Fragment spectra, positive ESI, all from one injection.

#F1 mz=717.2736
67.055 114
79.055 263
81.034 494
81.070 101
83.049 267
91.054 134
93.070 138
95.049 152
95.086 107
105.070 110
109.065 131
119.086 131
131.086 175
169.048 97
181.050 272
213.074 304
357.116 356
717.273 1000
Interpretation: Tentative composition C34H46NaO15+. This ion alone may not settle the call. Confidence 0.71. It comes off at 208 s.
Fragment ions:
  717.273 precursor
  357.116 C14H22NaO9+
  213.074 C8H14NaO5+
  181.050 C9H9O4+
  169.048 C6H10NaO4+
  131.086 C10H11+
  119.086 C9H11+
  109.065 C7H9O+
  105.070 C8H9+
  95.086 C7H11+
  95.049 C6H7O+
  93.070 C7H9+
  91.054 C7H7+
  83.049 C5H7O+
  81.070 C6H9+
  81.034 C5H5O+
  79.055 C6H7+
  67.055 C5H7+

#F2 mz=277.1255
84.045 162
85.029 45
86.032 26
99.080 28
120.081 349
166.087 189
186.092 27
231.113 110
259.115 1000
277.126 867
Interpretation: Precursor loses H2O to 259.115. By mass alone: 120.081 C8H10N+, 84.045 C4H6NO+. It comes off at 56 s.

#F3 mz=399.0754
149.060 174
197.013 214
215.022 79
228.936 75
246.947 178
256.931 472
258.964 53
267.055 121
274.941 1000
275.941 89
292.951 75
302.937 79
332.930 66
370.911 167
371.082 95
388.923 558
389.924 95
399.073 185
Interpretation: Likely inorganic or metal-containing ion. Confidence 0.80. It comes off at 14 s.

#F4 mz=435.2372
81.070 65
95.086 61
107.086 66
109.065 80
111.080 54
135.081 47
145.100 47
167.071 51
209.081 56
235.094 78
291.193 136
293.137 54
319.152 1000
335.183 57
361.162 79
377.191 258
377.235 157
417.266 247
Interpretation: By mass alone: 167.071 C9H11O3+, 111.080 C7H11O+, 109.065 C7H9O+, 107.086 C8H11+, 95.086 C7H11+, 81.070 C6H9+. It comes off at 228 s.

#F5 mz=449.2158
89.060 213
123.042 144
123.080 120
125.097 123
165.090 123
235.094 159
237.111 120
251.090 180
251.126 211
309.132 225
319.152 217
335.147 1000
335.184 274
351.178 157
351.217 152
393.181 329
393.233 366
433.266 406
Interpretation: By mass alone: 125.097 C8H13O+, 123.080 C8H11O+, 89.060 C4H9O2+. It comes off at 199 s.

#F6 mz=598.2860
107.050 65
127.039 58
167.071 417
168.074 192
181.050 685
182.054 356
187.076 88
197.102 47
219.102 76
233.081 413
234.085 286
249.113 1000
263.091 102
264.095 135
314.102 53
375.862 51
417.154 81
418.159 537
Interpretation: By mass alone: 127.039 C6H7O3+, 107.050 C7H7O+. It comes off at 164 s.

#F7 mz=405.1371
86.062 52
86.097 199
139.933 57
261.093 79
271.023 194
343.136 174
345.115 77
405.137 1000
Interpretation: Tentative composition C16H22N4NaO7+. This ion alone may not settle the call. Confidence 0.55. It comes off at 39 s.
Fragment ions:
  405.137 precursor
  86.097 C5H12N+

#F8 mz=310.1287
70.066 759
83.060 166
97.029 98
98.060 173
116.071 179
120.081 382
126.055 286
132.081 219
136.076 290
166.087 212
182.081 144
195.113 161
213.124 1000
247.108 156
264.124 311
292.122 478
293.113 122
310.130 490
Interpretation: Tentative composition C15H20NO6+. Confidence 0.80. It comes off at 28 s.
Fragment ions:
  310.130 precursor
  264.124 C14H18NO4+ (CH2O2 lost)
  182.081 C9H12NO3+
  166.087 C9H12NO2+
  136.076 C8H10NO+
  132.081 C9H10N+
  126.055 C6H8NO2+
  120.081 C8H10N+
  116.071 C5H10NO2+
  98.060 C5H8NO+
  97.029 C5H5O2+
  70.066 C4H8N+

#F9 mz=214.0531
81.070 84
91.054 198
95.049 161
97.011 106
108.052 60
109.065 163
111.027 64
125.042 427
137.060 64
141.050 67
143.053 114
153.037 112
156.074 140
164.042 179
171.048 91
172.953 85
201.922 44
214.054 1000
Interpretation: Tentative composition C9H12NO3S+. Confidence 0.76. It comes off at 107 s.
Fragment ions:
  214.054 precursor
  171.048 C8H11O2S+ (HNCO lost)
  153.037 C8H9OS+ (CH3NO2 lost)
  143.053 C7H11OS+ (C2HNO2 lost)
  137.060 C8H9O2+ (CH3NOS lost)
  125.042 C7H9S+ (C2H3NO3 lost)
  111.027 C6H7S+
  109.065 C7H9O+
  97.011 C5H5S+
  95.049 C6H7O+
  91.054 C7H7+
  81.070 C6H9+

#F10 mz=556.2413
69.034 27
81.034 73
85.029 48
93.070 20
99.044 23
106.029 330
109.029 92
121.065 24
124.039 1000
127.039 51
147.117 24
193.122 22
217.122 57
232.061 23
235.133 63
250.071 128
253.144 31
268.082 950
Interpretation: By mass alone: 127.039 C6H7O3+, 124.039 C6H6NO2+, 109.029 C6H5O2+, 81.034 C5H5O+. Candidate ion formulas, none certain: C26H38NO12+ 0.29. It comes off at 182 s.

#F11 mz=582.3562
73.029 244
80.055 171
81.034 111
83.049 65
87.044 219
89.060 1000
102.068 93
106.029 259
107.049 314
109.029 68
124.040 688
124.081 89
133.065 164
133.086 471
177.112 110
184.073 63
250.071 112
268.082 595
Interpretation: Candidate ion formulas, none certain: C31H53NO7P+ 0.74. Top candidate: [M+H]+ of C31H52NO7P. If C31H53NO7P+: assigned ions: 184.073 C5H15NO4P+, 133.065 C9H9O+, 124.040 C6H6NO2+, 109.029 C6H5O2+, 107.049 C7H7O+, 106.029 C6H4NO+, 87.044 C4H7O2+, 83.049 C5H7O+, 81.034 C5H5O+, 73.029 C3H5O2+. It comes off at 200 s.

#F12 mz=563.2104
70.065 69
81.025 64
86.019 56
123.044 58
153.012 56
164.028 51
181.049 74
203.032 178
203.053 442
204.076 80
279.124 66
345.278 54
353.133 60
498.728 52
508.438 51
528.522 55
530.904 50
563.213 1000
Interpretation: By mass alone: 123.044 C7H7O2+, 70.065 C4H8N+. It comes off at 153 s.

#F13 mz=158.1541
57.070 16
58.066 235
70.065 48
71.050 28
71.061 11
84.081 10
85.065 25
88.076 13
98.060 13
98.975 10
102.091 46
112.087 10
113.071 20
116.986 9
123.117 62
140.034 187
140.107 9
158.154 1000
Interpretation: Tentatively 2,2,6,6-Tetramethyl-4-piperidinol, CC1(C)CC(O)CC(C)(C)N1 (C9H19NO, [M+H]+). Confidence 0.59. It comes off at 23 s.
Candidates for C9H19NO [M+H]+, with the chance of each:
  2,2,6,6-Tetramethyl-4-piperidinol, CC1(C)CC(O)CC(C)(C)N1 (0.59)
  other (0.41)
Fragment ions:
  158.154 precursor
  123.117 C9H15+ (H2O + NH3 lost)
  102.091 C5H12NO+ (C4H8 lost)
  88.076 C4H10NO+ (C5H10 lost)
  85.065 C5H9O+ (C4H11N lost)
  84.081 C5H10N+ (C4H10O lost)
  71.050 C4H7O+ (C5H13N lost)
  70.065 C4H8N+ (C5H12O lost)
  58.066 C3H8N+
  57.070 C4H9+

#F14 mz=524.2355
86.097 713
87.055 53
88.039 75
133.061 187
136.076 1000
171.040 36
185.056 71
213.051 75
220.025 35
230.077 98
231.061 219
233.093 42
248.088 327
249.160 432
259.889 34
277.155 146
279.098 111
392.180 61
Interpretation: C23H34N5O9+; most likely C23H33N5O9 as [M+H]+. No structure assigned. Confidence 1.00. It comes off at 32 s.
Candidates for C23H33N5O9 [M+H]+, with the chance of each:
  CCC(C)C(N)C(=O)NC(Cc1ccc(O)cc1)C(=O)NC(CC(=O)O)C(=O)NC(CC(N)=O)C(=O)O (in silico) (0.07)
  CC(C)CC(N)C(=O)NC(Cc1ccc(O)cc1)C(=O)NC(CC(=O)O)C(=O)NC(CC(N)=O)C(=O)O (in silico) (0.06)
  other (0.87)
Fragment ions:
  279.098 C13H15N2O5+
  277.155 C15H21N2O3+
  249.160 C14H21N2O2+
  248.088 C8H14N3O6+
  233.093 C12H13N2O3+
  231.061 C8H11N2O6+
  230.077 C8H12N3O5+
  213.051 C8H9N2O5+
  185.056 C7H9N2O4+
  136.076 C8H10NO+
  133.061 C4H9N2O3+
  88.039 C3H6NO2+
  87.055 C3H7N2O+
  86.097 C5H12N+

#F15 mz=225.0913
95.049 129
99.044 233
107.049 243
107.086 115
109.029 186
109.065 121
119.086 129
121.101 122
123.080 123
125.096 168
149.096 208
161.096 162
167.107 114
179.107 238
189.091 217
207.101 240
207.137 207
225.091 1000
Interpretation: Tentative composition C15H13O2+. It comes off at 158 s.

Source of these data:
Species: Homo sapiens
MS platform: Q Exactive
Preparation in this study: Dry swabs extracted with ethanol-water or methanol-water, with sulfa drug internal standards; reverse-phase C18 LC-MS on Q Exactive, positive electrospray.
Sample: clinical group: Staphylococcus aureus device infection; method: C18 reverse phase, positive ESI, Q Exactive; time: day 19; extract: methanol-water (4:1); treatment: bacteriophage therapy with antibiotics; material: saliva swab
Dataset: Bacteriophage
